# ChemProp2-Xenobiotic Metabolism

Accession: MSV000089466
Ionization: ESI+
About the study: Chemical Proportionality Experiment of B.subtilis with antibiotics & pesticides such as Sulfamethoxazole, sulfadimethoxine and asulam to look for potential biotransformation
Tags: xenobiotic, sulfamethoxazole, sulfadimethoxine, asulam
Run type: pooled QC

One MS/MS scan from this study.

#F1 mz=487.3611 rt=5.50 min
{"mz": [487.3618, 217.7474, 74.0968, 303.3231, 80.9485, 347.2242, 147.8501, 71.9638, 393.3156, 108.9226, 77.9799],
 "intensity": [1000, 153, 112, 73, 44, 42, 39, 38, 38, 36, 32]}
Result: Ion formula C25H52NaO7+; adduct and structure open. Another ion of the same compound would help confirm this.
